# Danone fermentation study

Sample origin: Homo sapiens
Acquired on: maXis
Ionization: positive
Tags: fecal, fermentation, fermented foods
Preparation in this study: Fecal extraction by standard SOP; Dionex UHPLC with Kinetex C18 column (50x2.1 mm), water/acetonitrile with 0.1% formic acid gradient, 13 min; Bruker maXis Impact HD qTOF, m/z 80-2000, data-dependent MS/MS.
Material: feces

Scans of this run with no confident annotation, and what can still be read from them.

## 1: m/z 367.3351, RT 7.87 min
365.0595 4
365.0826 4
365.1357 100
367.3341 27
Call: Composition C27H43+; not identified further. This scan alone may not settle the call. Much of the strong signal is not assigned to this ion.

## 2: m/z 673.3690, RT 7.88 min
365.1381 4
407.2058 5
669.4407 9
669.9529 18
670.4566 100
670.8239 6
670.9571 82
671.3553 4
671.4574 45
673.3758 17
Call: Ion formula probably C39H54NaO8+. Another ion of the same compound would help confirm this. Much of the strong signal is not assigned to this ion.

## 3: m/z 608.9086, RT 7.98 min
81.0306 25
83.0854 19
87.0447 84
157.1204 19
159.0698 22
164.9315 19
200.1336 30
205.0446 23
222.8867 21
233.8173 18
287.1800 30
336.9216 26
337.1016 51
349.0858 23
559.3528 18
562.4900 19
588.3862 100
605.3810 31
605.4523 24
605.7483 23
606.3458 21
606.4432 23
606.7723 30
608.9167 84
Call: Low-mass fragments fit 87.0447 C4H7O2+, 83.0854 C6H11+.

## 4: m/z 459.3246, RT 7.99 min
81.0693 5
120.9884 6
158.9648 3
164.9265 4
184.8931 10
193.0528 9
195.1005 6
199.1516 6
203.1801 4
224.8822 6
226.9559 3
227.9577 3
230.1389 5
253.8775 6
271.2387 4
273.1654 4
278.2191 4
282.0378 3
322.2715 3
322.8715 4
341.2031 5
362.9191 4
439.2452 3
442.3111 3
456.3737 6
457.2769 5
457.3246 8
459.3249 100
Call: Ion formula probably C30H44NaO2+. Another ion of the same compound would help confirm this.

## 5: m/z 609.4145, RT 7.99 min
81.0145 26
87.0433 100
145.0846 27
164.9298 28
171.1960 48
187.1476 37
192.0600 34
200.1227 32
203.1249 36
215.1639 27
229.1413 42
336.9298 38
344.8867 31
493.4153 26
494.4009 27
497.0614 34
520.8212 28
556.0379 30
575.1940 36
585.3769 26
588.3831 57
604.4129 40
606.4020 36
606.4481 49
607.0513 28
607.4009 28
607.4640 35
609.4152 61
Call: Ion formula probably C38H57O6+. Much of the strong signal is not assigned to this ion.

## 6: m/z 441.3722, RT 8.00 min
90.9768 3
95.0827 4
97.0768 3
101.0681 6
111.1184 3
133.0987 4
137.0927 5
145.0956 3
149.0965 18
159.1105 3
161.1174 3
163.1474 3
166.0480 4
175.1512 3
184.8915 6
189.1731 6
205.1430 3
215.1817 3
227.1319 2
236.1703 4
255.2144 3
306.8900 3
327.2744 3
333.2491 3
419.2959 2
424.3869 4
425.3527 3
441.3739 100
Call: Ion formula probably C30H49O2+.

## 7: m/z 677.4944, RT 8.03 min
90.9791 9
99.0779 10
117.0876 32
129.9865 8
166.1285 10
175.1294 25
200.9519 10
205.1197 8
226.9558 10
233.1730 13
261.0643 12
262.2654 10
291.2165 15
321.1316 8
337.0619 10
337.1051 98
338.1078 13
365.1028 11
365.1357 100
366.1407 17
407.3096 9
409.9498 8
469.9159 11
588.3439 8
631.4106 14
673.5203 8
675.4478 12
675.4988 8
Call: Ion formula probably C40H69O8+. This scan alone may not settle the call.

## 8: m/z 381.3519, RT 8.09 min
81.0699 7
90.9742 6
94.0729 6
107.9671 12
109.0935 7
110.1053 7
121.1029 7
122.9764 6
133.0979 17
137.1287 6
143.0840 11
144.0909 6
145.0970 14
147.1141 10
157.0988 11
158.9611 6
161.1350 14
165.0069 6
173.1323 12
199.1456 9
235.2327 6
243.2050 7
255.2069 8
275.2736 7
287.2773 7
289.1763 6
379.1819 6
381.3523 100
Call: Composition C28H45+; not identified further. This scan alone may not settle the call.

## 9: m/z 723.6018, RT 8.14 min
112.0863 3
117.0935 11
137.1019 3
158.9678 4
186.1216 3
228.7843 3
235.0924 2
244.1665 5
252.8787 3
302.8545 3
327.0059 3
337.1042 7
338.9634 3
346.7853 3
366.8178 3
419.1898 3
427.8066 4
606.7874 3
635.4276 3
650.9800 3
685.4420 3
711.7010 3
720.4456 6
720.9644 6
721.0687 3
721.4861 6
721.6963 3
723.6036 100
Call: Ion formula probably C44H80N2NaO4+. Another ion of the same compound would help confirm this.

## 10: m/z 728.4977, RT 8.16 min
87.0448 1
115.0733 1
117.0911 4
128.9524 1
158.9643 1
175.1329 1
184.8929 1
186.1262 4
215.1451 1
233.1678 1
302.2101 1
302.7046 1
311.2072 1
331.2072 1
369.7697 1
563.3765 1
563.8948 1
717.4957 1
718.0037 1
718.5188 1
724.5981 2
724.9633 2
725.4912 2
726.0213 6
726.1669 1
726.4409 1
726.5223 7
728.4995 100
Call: Low-mass fragments fit 117.0911 C6H13O2+, 87.0448 C4H7O2+.

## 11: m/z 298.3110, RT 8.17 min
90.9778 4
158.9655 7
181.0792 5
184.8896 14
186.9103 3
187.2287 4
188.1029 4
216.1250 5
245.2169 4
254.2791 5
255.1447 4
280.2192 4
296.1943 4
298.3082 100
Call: Ion formula probably C19H40NO+.

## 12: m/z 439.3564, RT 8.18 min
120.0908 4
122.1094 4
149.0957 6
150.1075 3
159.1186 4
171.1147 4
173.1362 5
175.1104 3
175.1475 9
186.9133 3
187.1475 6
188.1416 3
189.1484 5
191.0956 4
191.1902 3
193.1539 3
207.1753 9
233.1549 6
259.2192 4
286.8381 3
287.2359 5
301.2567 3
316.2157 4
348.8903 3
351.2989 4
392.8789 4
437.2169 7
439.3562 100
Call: Ion formula probably C30H47O2+.

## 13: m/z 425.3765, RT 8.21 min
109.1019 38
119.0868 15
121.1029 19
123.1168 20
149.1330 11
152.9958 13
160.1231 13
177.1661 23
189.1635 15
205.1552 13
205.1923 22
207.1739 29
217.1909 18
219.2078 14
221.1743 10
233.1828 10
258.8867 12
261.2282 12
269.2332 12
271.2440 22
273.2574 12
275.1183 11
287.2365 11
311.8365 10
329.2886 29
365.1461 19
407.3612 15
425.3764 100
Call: Ion formula probably C30H49O+.

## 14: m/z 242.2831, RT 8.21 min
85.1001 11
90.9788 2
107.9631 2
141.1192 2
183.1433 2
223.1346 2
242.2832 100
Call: Ion formula probably C16H36N+. This scan alone may not settle the call.

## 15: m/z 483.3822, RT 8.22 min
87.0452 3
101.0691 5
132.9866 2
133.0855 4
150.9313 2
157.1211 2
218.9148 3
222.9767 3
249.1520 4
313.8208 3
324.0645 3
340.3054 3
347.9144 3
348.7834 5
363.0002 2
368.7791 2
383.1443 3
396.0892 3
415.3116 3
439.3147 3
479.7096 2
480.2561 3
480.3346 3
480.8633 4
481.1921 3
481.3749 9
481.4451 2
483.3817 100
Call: Ion formula probably C32H51O3+. This scan alone may not settle the call.

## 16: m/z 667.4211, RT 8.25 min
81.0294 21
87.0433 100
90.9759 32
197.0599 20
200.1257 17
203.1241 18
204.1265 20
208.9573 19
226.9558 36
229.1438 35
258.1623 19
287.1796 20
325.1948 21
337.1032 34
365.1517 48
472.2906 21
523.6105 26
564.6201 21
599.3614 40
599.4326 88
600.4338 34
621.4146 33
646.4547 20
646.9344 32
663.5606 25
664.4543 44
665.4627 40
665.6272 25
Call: Ion formula probably C38H60NaO8+. This scan alone may not settle the call.

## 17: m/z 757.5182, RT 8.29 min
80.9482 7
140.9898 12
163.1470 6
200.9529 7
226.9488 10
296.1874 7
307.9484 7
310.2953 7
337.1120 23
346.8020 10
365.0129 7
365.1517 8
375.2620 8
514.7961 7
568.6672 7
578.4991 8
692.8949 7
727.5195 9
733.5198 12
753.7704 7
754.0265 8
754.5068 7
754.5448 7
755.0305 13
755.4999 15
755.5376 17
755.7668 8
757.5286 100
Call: Low-mass fragments fit 163.1470 C12H19+.

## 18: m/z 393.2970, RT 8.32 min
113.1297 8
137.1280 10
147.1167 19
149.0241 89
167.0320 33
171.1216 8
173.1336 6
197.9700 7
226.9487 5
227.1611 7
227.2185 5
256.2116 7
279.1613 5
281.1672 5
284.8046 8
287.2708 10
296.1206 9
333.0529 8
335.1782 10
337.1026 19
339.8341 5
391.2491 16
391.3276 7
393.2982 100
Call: Ion formula probably C22H42NaO4+. This scan alone may not settle the call.

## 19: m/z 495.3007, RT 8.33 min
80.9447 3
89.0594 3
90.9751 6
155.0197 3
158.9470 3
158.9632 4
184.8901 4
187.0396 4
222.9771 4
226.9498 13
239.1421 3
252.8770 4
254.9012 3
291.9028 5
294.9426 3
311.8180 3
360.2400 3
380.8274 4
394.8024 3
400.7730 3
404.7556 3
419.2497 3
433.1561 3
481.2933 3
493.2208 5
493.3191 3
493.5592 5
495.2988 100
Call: Composition C29H45NaO3P+; not identified further. Another ion of the same compound would help confirm this.
